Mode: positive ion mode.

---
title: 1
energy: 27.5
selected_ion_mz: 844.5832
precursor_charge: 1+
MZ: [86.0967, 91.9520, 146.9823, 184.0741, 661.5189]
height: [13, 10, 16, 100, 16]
Ion formula probably C49H83NO8P+. It comes off at 599 s.
Assigned peaks: 184.0741 C5H15NO4P+ | 86.0967 C5H12N+

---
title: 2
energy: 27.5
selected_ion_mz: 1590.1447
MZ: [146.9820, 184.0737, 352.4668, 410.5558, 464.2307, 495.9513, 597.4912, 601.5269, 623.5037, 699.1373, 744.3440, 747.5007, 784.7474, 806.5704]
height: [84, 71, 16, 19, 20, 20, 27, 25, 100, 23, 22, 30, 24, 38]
Ion formula probably C88H164N2NaO16P2+. This ion alone may not settle the call. Some main peaks are unassigned, so the spectrum may be mixed. It comes off at 599 s.

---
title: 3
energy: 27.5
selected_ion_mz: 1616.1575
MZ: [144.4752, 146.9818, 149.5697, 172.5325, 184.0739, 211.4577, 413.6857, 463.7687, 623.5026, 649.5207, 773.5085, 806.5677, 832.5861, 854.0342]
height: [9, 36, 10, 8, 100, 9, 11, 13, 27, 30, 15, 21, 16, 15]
Ion formula probably C92H165N2O16P2+. This ion alone may not settle the call. Some main peaks are unassigned, so the spectrum may be mixed. It comes off at 599 s.

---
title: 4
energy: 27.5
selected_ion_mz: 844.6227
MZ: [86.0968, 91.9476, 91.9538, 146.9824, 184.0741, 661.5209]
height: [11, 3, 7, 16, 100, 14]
Likely formula C50H86NO7P ([M+H]+, ion C50H87NO7P+). The spectrum may be mixed. It comes off at 599 s.
Assigned peaks: 184.0741 C5H15NO4P+ | 86.0968 C5H12N+

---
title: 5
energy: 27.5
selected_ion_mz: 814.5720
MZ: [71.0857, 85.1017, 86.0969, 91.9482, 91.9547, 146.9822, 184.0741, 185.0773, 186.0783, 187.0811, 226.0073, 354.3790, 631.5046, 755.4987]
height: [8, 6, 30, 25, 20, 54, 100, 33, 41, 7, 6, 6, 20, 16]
Ion formula probably C46H82NNaO7P+. A better scan would help confirm this. It comes off at 599 s.
Assigned peaks: 755.4987 C43H73NaO7P+ loss of C3H9N | 146.9822 C2H5NaO4P+ | 86.0969 C5H12N+ | 85.1017 C6H13+ | 71.0857 C5H11+

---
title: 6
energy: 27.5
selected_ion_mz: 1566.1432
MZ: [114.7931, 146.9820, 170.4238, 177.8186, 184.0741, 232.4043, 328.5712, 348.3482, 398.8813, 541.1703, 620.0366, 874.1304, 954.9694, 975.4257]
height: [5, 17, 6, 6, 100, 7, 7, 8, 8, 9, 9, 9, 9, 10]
Ion formula probably C86H164N2NaO16P2+. It comes off at 599 s.
Assigned peaks: 146.9820 C2H5NaO4P+

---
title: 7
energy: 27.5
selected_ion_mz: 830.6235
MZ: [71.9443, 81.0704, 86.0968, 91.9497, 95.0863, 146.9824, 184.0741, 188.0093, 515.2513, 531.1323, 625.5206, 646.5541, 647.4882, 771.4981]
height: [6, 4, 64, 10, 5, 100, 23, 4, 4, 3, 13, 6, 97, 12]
Probably SM 42:5;O2, C47H87N2O6P, as [M+Na]+. What was isolated is the M+1 isotope of that ion. The spectrum may be mixed. It comes off at 602 s.

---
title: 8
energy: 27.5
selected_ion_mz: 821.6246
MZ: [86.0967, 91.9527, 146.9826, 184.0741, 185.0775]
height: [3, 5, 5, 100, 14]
Probably PC O-40:6, C48H86NO7P, as [M+H]+. What was isolated is the M+1 isotope of that ion. It comes off at 603 s.

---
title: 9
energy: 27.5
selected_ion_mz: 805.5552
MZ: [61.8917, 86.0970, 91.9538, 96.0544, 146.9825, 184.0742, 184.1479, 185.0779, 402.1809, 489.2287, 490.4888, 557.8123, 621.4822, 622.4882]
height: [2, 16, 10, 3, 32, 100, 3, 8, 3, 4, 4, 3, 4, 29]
Probably PC 38:7, C46H78NO8P, as [M+H]+. What was isolated is the M+1 isotope of that ion. It comes off at 603 s.

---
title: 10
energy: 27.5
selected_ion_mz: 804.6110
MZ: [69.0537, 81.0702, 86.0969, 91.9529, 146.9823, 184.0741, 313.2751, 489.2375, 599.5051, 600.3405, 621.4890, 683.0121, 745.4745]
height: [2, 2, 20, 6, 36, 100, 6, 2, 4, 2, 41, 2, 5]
Ion formula probably C44H87NO9P+. Class: Glycerophospholipids. A better scan would help confirm this. The spectrum may be mixed. It comes off at 603 s.
Assigned peaks: 621.4890 C34H70O7P+ | 313.2751 C19H37O3+ | 184.0741 C5H15NO4P+ | 86.0969 C5H12N+

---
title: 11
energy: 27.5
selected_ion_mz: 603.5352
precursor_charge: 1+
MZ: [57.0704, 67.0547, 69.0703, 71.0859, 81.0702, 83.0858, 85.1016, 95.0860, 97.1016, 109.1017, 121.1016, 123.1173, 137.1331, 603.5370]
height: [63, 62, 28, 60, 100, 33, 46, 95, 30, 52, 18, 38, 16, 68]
Likely formula C39H72O5 ([M+H-H2O]+, ion C39H71O4+). It comes off at 604 s.
Assigned peaks: 603.5370 C39H71O4+ (precursor) | 137.1331 C10H17+ | 123.1173 C9H15+ | 121.1016 C9H13+ | 109.1017 C8H13+ | 97.1016 C7H13+ | 95.0860 C7H11+ | 85.1016 C6H13+ | 83.0858 C6H11+ | 81.0702 C6H9+ | 71.0859 C5H11+ | 69.0703 C5H9+ | 67.0547 C5H7+ | 57.0704 C4H9+

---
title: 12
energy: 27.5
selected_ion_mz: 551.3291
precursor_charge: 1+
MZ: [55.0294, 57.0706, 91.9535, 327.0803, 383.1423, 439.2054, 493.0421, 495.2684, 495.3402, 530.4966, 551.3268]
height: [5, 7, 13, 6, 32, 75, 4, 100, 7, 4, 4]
Tentatively bis(2,4-ditert-butylphenyl) phenyl phosphate, CC(C)(C)c1ccc(OP(=O)(Oc2ccccc2)Oc2ccc(C(C)(C)C)cc2C(C)(C)C)c(C(C)(C)C)c1 (C34H47O4P, [M+H]+). It comes off at 605 s.
Chance of each structure for C34H47O4P [M+H]+: bis(2,4-ditert-butylphenyl) phenyl phosphate, CC(C)(C)c1ccc(OP(=O)(Oc2ccccc2)Oc2ccc(C(C)(C)C)cc2C(C)(C)C)c(C(C)(C)C)c1 (54%) | other (46%)
Assigned peaks: 551.3268 C34H48O4P+ (precursor) | 495.2684 C30H40O4P+ loss of C4H8 | 439.2054 C26H32O4P+ | 383.1423 C22H24O4P+ | 327.0803 C18H16O4P+ | 57.0706 C4H9+

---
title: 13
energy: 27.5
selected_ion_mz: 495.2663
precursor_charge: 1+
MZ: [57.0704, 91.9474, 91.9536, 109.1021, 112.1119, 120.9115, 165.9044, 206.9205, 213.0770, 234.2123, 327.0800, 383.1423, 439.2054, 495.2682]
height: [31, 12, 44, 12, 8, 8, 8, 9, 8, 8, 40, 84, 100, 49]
Likely formula C30H39O4P ([M+H]+, ion C30H40O4P+). It comes off at 605 s.
Chance of each structure for C30H39O4P [M+H]+: tris(4-tert-butylphenyl) phosphate, CC(C)(C)c1ccc(OP(=O)(Oc2ccc(C(C)(C)C)cc2)Oc2ccc(C(C)(C)C)cc2)cc1 (22%) | Tris(tert-butylphenyl) phosphate, CC(C)(C)c1ccccc1OP(=O)(Oc1ccccc1C(C)(C)C)Oc1ccccc1C(C)(C)C (8%) | other (70%)
Assigned peaks: 495.2682 C30H40O4P+ (precursor) | 439.2054 C26H32O4P+ loss of C4H8 | 383.1423 C22H24O4P+ | 327.0800 C18H16O4P+ | 109.1021 C8H13+ | 57.0704 C4H9+

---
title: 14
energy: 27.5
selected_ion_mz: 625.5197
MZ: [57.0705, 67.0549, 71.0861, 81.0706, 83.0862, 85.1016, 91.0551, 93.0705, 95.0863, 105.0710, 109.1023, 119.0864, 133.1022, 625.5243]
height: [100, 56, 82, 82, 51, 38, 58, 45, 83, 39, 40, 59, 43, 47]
Ion formula probably C39H70NaO4+. This ion alone may not settle the call. It comes off at 605 s.
Assigned peaks: 625.5243 C39H70NaO4+ (precursor) | 133.1022 C10H13+ | 119.0864 C9H11+ | 109.1023 C8H13+ | 105.0710 C8H9+ | 95.0863 C7H11+ | 93.0705 C7H9+ | 91.0551 C7H7+ | 85.1016 C6H13+ | 83.0862 C6H11+ | 81.0706 C6H9+ | 71.0861 C5H11+ | 67.0549 C5H7+ | 57.0705 C4H9+

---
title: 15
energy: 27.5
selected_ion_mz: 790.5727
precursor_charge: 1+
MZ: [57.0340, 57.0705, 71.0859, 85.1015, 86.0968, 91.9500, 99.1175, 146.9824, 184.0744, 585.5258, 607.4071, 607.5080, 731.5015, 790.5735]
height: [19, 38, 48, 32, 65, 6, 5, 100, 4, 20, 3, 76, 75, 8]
Likely formula C44H82NO7P ([M+Na]+, ion C44H82NNaO7P+). It comes off at 608 s.
Assigned peaks: 790.5735 C44H82NNaO7P+ (precursor) | 731.5015 C41H73NaO7P+ loss of C3H9N | 146.9824 C2H5NaO4P+ | 99.1175 C7H15+ | 86.0968 C5H12N+ | 85.1015 C6H13+ | 71.0859 C5H11+ | 57.0705 C4H9+ | 57.0340 C3H5O+

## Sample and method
Acquired on: Thermo Q Exactive Orbitrap
Sample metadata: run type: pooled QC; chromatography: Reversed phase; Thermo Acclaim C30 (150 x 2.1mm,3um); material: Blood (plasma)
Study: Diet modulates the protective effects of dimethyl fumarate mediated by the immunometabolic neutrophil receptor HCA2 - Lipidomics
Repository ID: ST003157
